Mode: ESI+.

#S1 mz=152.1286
m/z:77.0617 | ab:249 / m/z:117.0912 | ab:580 | annotation:C6H13O2+ / m/z:117.1294 | ab:32 / m/z:127.0564 | ab:166 / m/z:129.0225 | ab:289 / m/z:133.0459 | ab:206 / m/z:134.9398 | ab:97 / m/z:135.1019 | ab:999 | annotation:C6H15O3+ / m/z:135.1523 | ab:90 / m/z:135.8257 | ab:97 /
m/z:136.0088 | ab:314 / m/z:136.1026 | ab:195 / m/z:152.1294 | ab:411 | annotation:C6H18NO3+ precursor
Call: Likely formula C6H14O3 ([M+NH4]+, ion C6H18NO3+). A better scan would help confirm this. (p = 0.90). tR 0.8 min.
Chance of each structure for C6H14O3 [M+NH4]+: 25% 2-(2-Ethoxyethoxy)ethanol, CCOCCOCCO | 5% 1,1'-oxydi-2-propanol, CC(O)COCC(C)O | 4% 3-(3-hydroxypropoxy)propan-1-ol, OCCCOCCCO | 66% not listed

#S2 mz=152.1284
m/z:79.0099 | ab:101 / m/z:97.0651 | ab:119 / m/z:117.0906 | ab:573 | annotation:C6H13O2+ / m/z:118.0930 | ab:107 / m/z:135.1010 | ab:999 | annotation:C6H15O3+ / m/z:148.9963 | ab:87 / m/z:152.1279 | ab:277 | annotation:C6H18NO3+ precursor
Call: Likely formula C6H14O3 ([M+NH4]+, ion C6H18NO3+). Likely class: Organooxygen compounds. (p = 0.79). tR 0.8 min.
Chance of each structure for C6H14O3 [M+NH4]+: 17% 1,1'-oxydi-2-propanol, CC(O)COCC(C)O | 12% poly(propylene glycol) macromolecule, CC(O)COC(C)CO | 7% 3-(3-hydroxypropoxy)propan-1-ol, OCCCOCCCO | 64% not listed

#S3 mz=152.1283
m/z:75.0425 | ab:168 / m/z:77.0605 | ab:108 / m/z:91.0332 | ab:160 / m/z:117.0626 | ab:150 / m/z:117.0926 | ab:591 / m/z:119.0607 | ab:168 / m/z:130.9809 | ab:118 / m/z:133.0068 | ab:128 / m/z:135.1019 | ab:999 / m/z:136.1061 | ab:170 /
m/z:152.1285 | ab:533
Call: Ion formula C6H18NO3+; adduct and structure open. A better scan would help confirm this. tR 0.8 min.

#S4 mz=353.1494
m/z:79.0399 | ab:503 | annotation:C2H7O3+ / m/z:156.0323 | ab:462 / m/z:158.0203 | ab:438 / m/z:171.0460 | ab:586 / m/z:173.0461 | ab:503 / m/z:189.0410 | ab:454 / m/z:191.0554 | ab:347 / m/z:209.0669 | ab:371 / m/z:212.9394 | ab:479 / m/z:216.9938 | ab:405 /
m/z:219.0553 | ab:999 / m/z:219.0928 | ab:586 | annotation:C15H11N2+ / m/z:237.0630 | ab:347 / m/z:239.0737 | ab:322 / m/z:241.0512 | ab:289 | annotation:C14H9O4+ / m/z:249.0207 | ab:339 / m/z:307.1510 | ab:512 / m/z:326.0186 | ab:264
Call: Tentative composition C20H21N2O4+. A better scan would help confirm this. (p = 0.70). tR 0.8 min.

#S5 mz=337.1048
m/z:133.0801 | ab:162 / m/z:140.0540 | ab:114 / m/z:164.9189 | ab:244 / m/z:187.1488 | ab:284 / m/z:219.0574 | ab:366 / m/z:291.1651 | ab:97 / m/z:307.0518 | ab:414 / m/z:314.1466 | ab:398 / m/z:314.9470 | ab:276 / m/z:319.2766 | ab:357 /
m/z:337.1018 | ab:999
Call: Tentative composition C18H18NaO5+. This ion alone may not settle the call. Some main peaks are unassigned, so the spectrum may be mixed. tR 1.1 min.

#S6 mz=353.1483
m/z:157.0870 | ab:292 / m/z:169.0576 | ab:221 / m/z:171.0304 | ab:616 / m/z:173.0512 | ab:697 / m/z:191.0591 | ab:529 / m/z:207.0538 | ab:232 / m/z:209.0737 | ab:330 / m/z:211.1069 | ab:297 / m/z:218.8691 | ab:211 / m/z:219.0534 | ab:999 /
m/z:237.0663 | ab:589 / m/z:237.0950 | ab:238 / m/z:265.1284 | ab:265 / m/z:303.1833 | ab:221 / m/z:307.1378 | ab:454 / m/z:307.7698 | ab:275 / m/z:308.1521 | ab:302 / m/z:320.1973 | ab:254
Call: Tentative composition C20H21N2O4+. A better scan would help confirm this. tR 1.1 min.

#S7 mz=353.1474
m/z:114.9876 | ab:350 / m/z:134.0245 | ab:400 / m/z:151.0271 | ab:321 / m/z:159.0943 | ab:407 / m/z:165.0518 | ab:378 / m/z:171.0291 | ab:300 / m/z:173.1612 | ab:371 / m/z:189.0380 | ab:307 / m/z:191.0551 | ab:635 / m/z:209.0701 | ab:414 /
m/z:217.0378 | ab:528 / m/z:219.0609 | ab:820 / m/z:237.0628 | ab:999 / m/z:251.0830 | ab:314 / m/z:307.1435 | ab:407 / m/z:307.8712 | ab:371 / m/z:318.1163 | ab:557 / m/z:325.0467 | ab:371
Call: Tentative composition C20H21N2O4+. A better scan would help confirm this. Some main peaks are unassigned, so the spectrum may be mixed. tR 1.3 min.

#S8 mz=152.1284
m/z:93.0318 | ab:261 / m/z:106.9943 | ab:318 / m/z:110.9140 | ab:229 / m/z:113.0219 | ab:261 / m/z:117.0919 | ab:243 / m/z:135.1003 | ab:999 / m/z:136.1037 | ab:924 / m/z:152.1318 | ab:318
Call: Ion formula C6H18NO3+; adduct and structure open. A better scan would help confirm this. tR 1.4 min.

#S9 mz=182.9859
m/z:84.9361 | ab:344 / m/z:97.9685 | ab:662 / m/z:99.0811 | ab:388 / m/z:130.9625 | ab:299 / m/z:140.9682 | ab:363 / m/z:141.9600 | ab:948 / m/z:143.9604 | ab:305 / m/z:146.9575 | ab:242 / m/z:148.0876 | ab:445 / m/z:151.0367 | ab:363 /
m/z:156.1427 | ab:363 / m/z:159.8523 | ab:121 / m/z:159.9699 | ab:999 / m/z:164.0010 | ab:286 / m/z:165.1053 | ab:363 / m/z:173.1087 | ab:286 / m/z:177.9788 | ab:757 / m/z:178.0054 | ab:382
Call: Reads as inorganic or metal-containing ion. A better scan would help confirm this. (p = 0.78). tR 1.5 min.

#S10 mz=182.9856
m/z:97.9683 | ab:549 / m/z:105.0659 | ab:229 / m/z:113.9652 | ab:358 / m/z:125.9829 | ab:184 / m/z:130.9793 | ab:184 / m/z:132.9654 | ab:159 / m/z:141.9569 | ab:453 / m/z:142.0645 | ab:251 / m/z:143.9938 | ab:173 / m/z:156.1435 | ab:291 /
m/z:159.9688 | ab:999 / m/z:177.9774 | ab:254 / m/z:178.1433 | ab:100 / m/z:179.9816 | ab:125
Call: Reads as inorganic or metal-containing ion. (p = 0.80). tR 1.5 min.

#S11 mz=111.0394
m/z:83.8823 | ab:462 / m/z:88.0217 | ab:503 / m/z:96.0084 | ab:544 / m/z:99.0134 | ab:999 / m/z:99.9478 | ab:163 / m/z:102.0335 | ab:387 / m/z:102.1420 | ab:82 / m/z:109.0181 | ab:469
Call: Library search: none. No confident formula. tR 1.5 min.

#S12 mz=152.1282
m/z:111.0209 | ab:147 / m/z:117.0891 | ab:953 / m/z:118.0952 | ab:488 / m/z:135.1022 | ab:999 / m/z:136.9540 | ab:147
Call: Ion formula C6H18NO3+; adduct and structure open. A better scan would help confirm this. tR 1.5 min.

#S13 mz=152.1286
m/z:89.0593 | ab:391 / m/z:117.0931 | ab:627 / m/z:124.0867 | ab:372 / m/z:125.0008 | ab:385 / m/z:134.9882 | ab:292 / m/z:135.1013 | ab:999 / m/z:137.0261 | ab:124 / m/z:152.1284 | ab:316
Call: Ion formula C6H18NO3+; adduct and structure open. A better scan would help confirm this. tR 1.6 min.

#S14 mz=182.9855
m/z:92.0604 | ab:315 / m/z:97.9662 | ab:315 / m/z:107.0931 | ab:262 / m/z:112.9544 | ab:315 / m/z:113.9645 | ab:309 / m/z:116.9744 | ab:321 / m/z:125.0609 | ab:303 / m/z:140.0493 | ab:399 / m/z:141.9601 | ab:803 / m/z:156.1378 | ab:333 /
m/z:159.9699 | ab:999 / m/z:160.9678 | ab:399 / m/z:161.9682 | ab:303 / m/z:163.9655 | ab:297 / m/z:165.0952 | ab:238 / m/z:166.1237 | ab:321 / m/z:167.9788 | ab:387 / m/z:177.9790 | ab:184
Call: Reads as inorganic or metal-containing ion. A better scan would help confirm this. (p = 0.78). tR 1.6 min.

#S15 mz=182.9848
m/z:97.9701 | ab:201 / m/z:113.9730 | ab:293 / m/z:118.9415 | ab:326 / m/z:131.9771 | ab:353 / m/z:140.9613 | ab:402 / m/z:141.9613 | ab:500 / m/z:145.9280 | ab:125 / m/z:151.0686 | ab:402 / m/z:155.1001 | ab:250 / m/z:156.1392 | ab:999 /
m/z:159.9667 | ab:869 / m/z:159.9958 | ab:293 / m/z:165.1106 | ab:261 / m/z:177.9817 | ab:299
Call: Reads as inorganic or metal-containing ion. A better scan would help confirm this. (p = 0.78). tR 1.6 min.

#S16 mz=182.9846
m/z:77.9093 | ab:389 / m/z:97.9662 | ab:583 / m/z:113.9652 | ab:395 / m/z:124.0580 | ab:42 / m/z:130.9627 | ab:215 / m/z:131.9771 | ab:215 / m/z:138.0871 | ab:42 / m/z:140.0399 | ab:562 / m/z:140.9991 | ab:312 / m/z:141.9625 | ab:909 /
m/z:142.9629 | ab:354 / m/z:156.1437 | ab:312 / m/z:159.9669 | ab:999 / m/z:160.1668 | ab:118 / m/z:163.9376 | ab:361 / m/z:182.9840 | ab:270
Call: Reads as inorganic or metal-containing ion. A better scan would help confirm this. (p = 0.78). tR 1.6 min.

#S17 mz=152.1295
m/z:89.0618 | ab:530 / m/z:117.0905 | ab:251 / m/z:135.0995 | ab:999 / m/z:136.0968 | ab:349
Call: Tentative composition C6H18NO3+. A better scan would help confirm this. tR 1.8 min.

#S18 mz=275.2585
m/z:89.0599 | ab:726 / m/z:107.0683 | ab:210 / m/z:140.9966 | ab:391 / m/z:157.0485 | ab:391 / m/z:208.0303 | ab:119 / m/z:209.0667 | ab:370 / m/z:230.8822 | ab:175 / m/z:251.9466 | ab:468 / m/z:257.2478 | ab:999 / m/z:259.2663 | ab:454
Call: Tentative composition C16H35O3+. Some main peaks are unassigned, so the spectrum may be mixed. tR 1.8 min.

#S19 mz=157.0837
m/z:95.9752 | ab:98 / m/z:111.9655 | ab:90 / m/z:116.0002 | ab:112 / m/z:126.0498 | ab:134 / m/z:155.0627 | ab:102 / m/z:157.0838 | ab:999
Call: Tentative composition C6H14NaO3+. This ion alone may not settle the call. tR 2.0 min.

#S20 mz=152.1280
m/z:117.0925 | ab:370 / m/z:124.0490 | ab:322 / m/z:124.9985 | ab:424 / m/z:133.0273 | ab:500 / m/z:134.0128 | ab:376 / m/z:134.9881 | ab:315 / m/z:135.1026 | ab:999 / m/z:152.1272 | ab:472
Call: Ion formula C6H18NO3+; adduct and structure open. A better scan would help confirm this. tR 2.0 min.

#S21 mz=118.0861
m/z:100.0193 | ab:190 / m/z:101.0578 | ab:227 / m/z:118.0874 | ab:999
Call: Ion formula C5H12NO2+; adduct and structure open. A better scan would help confirm this. tR 2.0 min.

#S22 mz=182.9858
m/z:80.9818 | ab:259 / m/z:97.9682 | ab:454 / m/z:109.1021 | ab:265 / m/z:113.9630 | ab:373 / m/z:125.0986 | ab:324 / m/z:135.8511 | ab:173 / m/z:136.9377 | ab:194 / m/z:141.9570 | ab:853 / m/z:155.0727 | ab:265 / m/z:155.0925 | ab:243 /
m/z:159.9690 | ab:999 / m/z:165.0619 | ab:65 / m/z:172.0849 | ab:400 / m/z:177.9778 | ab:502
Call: Reads as inorganic or metal-containing ion. A better scan would help confirm this. (p = 0.78). tR 2.1 min.

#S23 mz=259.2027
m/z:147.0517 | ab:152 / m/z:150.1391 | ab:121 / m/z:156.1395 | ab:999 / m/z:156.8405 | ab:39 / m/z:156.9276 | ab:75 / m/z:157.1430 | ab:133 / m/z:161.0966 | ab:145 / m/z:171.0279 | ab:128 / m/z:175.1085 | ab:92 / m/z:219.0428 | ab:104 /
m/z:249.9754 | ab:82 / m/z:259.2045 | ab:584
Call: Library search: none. Tentative formulas, best first: C13H27N2O3+, score 0.19. By mass alone: 156.1395 C9H18NO+. tR 2.1 min.

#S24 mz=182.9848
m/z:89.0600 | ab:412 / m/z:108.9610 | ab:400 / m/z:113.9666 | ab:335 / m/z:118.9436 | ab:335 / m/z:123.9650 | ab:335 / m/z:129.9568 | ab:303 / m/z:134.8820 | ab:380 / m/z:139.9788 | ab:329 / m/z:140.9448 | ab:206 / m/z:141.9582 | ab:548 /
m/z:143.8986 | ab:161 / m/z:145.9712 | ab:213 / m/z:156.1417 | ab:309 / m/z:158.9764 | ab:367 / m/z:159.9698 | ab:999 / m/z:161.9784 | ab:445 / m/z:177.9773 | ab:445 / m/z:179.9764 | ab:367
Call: Reads as inorganic or metal-containing ion. A better scan would help confirm this. (p = 0.77). tR 2.1 min.

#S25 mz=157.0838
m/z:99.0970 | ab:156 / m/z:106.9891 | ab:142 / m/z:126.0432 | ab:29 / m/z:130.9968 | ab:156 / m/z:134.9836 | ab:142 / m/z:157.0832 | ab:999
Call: Tentative composition C6H14NaO3+. This ion alone may not settle the call. tR 2.2 min.

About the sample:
Species named by the depositors: Homo sapiens
Instrument: maXis
This injection: method: UPLC-Q-TOF maXis positive mode; material: personal beauty product
Project: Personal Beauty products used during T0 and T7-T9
